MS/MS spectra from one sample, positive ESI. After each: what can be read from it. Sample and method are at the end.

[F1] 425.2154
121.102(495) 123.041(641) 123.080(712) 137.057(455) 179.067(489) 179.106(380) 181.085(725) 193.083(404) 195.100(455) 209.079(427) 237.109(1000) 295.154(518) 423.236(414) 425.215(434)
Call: Ion C20H34NaO8+, likely [M+Na]+ of C20H34O8; structure open. This scan alone may not settle the call. RT 9.6 min.
Assigned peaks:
  121.102: C9H13+
  123.041: C5H8NaO2+
  179.067: C8H12NaO3+
  193.083: C9H14NaO3+
  295.154: C16H23O5+ (C4H11NaO3 lost)
  425.215: C20H34NaO8+ precursor

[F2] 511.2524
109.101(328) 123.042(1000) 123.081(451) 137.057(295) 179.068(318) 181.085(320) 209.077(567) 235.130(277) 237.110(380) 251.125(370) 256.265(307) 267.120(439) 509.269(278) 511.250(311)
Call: Fragments with one fitting formula: 109.101 C8H13+. No formula scored well. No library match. RT 9.7 min.

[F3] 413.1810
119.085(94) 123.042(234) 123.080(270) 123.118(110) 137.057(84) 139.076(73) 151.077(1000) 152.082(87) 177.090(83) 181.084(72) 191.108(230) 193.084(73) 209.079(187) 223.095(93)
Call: Fragments with one fitting formula: 123.118 C9H15+. No formula scored well. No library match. RT 8.5 min.

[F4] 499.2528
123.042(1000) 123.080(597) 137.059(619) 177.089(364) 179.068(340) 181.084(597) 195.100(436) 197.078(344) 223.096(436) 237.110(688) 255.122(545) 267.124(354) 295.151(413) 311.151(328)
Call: Candidate ion formulas, none certain: C25H39O10+ (100% of fragment height). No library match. RT 8.9 min.

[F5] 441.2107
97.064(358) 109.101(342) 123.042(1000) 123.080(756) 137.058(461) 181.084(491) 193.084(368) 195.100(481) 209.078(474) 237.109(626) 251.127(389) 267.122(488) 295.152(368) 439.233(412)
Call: Tentative composition C20H34NaO9+. This scan alone may not settle the call. RT 9.7 min.
Assigned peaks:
  109.101: C8H13+

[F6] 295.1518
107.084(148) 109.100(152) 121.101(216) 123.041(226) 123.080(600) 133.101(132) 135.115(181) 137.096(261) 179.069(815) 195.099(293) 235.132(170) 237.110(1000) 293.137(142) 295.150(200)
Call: Neutral losses: C2H4O2 to 235.132, C6H10O5 to 133.101. Candidate ion formulas, none certain: C16H23O5+ (88% of fragment height). If right, neutral C16H22O5, [M+H]+. Assuming C16H23O5+: peaks explained: 237.110 C13H17O4+, 235.132 C14H19O3+, 195.099 C11H15O3+, 179.069 C10H11O3+, 137.096 C9H13O+, 135.115 C10H15+, 133.101 C10H13+, 121.101 C9H13+, 109.100 C8H13+, 107.084 C8H11+. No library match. RT 9.6 min.

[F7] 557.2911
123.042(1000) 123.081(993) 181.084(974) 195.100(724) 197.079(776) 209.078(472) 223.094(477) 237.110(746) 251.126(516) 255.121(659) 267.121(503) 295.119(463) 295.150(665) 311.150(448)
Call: Candidate ion formulas, none certain: C28H45O11+ (92% of fragment height); C26H46NaO11+ (96% of fragment height). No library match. RT 9.7 min.

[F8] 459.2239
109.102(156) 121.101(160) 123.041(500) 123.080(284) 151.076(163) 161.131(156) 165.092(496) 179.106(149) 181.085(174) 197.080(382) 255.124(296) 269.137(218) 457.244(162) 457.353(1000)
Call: Fragments with one fitting formula: 121.101 C9H13+, 109.102 C8H13+. No formula scored well. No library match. RT 7.7 min.

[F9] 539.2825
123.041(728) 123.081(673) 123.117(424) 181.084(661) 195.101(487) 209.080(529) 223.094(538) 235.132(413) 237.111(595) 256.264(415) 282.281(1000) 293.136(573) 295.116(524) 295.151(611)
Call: No formula scored well. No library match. RT 9.7 min.

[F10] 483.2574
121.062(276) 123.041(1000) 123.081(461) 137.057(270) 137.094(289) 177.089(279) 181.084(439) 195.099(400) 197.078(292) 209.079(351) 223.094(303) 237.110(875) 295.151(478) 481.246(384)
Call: No formula scored well. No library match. RT 9.4 min.

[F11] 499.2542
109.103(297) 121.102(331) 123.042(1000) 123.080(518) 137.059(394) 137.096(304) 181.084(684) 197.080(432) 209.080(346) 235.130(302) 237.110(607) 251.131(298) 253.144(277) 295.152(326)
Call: Tentative composition C23H40NaO10+. RT 7.6 min.
Assigned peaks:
  121.102: C9H13+
  137.059: C8H9O2+
  137.096: C9H13O+
  197.080: C10H13O4+
  253.144: C14H21O4+

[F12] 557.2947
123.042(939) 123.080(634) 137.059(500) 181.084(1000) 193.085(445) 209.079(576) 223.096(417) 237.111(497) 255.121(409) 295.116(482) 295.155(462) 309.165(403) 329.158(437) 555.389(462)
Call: Candidate ion formulas, none certain: C28H45O11+ (91% of fragment height). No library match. RT 7.8 min.

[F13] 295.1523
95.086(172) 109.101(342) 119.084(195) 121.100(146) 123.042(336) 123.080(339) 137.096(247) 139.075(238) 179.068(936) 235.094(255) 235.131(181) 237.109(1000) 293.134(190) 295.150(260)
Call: Neutral losses: C2H4O2 to 235.131. Candidate ion formulas, none certain: C16H23O5+ (96% of fragment height). If right, neutral C16H22O5, [M+H]+. Assuming C16H23O5+: peaks explained: 237.109 C13H17O4+, 235.131 C14H19O3+, 235.094 C13H15O4+, 179.068 C10H11O3+, 139.075 C8H11O2+, 137.096 C9H13O+, 123.042 C7H7O2+, 121.100 C9H13+, 119.084 C9H11+, 109.101 C8H13+, 95.086 C7H11+. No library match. RT 9.0 min.

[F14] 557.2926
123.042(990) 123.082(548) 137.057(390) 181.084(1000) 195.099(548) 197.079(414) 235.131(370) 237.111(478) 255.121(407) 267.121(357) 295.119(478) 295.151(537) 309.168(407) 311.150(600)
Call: Candidate ion formulas, none certain: C26H46NaO11+ (94% of fragment height). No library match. RT 9.2 min.

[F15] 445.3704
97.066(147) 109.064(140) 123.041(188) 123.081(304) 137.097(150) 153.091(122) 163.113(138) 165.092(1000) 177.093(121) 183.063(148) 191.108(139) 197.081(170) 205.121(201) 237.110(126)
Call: Ion C29H49O3+, likely [M+H]+ of C29H48O3; structure open. RT 8.2 min.
Assigned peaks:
  97.066: C6H9O+
  109.064: C7H9O+
  153.091: C9H13O2+
  163.113: C11H15O+
  165.092: C10H13O2+
  191.108: C12H15O2+
  205.121: C13H17O2+

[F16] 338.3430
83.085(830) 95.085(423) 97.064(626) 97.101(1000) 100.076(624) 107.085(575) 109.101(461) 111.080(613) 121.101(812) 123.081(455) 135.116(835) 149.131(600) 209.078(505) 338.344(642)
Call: Ion C22H44NO+, likely [M+H]+ of C22H43NO; structure open. Likely class: Fatty Acyls. RT 9.2 min.
Assigned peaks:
  83.085: C6H11+
  95.085: C7H11+
  97.064: C6H9O+
  97.101: C7H13+
  100.076: C5H10NO+
  107.085: C8H11+
  109.101: C8H13+
  111.080: C7H11O+
  121.101: C9H13+
  135.116: C10H15+
  149.131: C11H17+ (C11H27NO lost)
  338.344: C22H44NO+ precursor

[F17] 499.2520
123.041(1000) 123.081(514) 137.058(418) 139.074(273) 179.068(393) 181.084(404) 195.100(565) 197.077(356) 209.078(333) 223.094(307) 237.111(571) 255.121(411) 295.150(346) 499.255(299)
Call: Tentative composition C23H40NaO10+. RT 9.5 min.
Assigned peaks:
  123.041: C5H8NaO2+
  197.077: C8H14NaO4+
  499.255: C23H40NaO10+ precursor

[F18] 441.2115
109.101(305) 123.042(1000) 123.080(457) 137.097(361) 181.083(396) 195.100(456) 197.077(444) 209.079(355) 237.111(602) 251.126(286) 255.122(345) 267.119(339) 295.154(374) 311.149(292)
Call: Neutral losses: C6H10O4 to 295.154. Candidate ion formulas, none certain: C23H29N4O5+ (96% of fragment height). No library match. RT 9.2 min.

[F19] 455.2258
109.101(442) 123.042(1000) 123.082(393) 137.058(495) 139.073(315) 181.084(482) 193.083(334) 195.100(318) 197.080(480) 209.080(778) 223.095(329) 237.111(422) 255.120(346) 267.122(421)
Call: Tentative composition C21H36NaO9+. This scan alone may not settle the call. RT 9.5 min.
Assigned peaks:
  109.101: C8H13+
  209.080: C11H13O4+

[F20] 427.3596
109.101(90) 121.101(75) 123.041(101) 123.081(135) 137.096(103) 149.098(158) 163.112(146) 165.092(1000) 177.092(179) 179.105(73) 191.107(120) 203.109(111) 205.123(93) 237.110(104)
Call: Tentative composition C29H47O2+. This scan alone may not settle the call. RT 8.1 min.
Chance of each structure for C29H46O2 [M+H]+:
  CC(C)=CCCC(C)=CCCC(C)CCCC1(C)CCc2c(C)c(O)c(C)c(C)c2O1 (0.37)
  CC(C)=CCCC(C)=CCCC(C)=CCCC(C)CCc1c(C)c(O)c(C)c(C)c1O (0.03)
  other (0.60)
Assigned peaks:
  109.101: C8H13+
  121.101: C9H13+
  137.096: C9H13O+
  163.112: C11H15O+
  165.092: C10H13O2+
  177.092: C11H13O2+
  179.105: C11H15O2+
  191.107: C12H15O2+
  205.123: C13H17O2+

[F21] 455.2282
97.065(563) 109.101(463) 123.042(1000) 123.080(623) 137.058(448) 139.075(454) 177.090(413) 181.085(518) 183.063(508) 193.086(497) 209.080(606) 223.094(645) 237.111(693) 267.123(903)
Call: Ion C21H36NaO9+, likely [M+Na]+ of C21H36O9; structure open. This scan alone may not settle the call. RT 7.9 min.
Assigned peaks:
  97.065: C6H9O+
  109.101: C8H13+
  139.075: C8H11O2+
  177.090: C11H13O2+
  193.086: C11H13O3+
  209.080: C11H13O4+
  267.123: C14H19O5+ (C7H17NaO4 lost)

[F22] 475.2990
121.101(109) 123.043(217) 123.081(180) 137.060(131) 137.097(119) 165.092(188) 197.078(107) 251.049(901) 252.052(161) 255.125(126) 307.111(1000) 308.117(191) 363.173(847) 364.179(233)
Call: Tentative composition C28H44O4P+. This scan alone may not settle the call. RT 7.9 min.

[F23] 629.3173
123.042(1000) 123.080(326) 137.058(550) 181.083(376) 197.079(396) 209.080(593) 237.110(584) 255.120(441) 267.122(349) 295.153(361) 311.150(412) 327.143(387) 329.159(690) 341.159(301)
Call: Candidate ion formulas, none certain: C31H49O13+ (100% of fragment height). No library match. RT 8.7 min.

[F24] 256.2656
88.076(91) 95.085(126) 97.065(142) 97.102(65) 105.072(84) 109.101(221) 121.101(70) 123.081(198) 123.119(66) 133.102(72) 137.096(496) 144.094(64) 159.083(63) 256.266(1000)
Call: Tentative composition C16H34NO+. This scan alone may not settle the call. RT 7.7 min.

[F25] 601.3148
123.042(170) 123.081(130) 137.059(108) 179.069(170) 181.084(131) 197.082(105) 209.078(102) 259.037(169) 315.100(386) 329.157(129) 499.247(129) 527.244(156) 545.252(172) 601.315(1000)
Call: Neutral losses: C4H8 to 545.252. Candidate ion formulas, none certain: C37H45O7+ (95% of fragment height). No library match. RT 8.0 min.

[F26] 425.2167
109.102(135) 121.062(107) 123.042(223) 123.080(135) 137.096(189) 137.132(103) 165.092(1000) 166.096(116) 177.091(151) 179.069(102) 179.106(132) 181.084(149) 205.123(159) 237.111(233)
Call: Fragments with one fitting formula: 109.102 C8H13+. Candidate ion formulas, none certain: C23H29N4O4+ (100% of fragment height). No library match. RT 8.1 min.

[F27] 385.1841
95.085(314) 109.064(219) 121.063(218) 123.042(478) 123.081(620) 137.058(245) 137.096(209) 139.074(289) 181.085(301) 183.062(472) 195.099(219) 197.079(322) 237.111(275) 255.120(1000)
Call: Candidate ion formulas, none certain: C19H29O8+ (96% of fragment height). If right, neutral C19H28O8, [M+H]+. Assuming C19H29O8+: assigned ions: 255.120 C13H19O5+, 237.111 C13H17O4+, 197.079 C10H13O4+, 195.099 C11H15O3+, 183.062 C9H11O4+, 181.085 C10H13O3+, 139.074 C8H11O2+, 137.096 C9H13O+, 137.058 C8H9O2+, 123.042 C7H7O2+, 121.063 C8H9O+, 109.064 C7H9O+, 95.085 C7H11+. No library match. RT 9.6 min.

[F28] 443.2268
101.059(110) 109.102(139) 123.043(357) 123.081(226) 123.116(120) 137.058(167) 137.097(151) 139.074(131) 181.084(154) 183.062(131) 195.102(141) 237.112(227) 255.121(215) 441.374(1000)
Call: Fragments with one fitting formula: 137.097 C9H13O+, 109.102 C8H13+. No formula scored well. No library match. RT 8.7 min.

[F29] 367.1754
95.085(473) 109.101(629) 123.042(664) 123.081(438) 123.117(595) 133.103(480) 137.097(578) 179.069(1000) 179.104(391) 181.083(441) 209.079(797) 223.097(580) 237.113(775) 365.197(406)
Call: Tentative composition C19H27O7+. This scan alone may not settle the call. RT 7.6 min.
Chance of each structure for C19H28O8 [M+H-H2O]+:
  Artesunate, CC1CCC2C(C)C(OC(=O)CCC(=O)O)OC3OC4(C)CCC1C32OO4 (0.30)
  other (0.70)
Assigned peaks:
  95.085: C7H11+
  109.101: C8H13+
  123.042: C7H7O2+
  123.117: C9H15+
  137.097: C9H13O+
  179.069: C10H11O3+ (C9H16O4 lost)
  179.104: C11H15O2+ (C8H12O5 lost)
  181.083: C10H13O3+ (C9H14O4 lost)
  209.079: C11H13O4+ (C8H14O3 lost)
  223.097: C12H15O4+ (C7H12O3 lost)
  237.113: C13H17O4+ (C6H10O3 lost)

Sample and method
Organism or sample type: Homo sapiens
MS platform: maXis
Run details: method: C18 RP-UHPLC, positive ESI, Bruker maXis Impact HD; material: feces (swab extract); extract: 90% ethanol, resuspended in 50% methanol
Study: feeding study
Tags: human, fecal, swab wash test
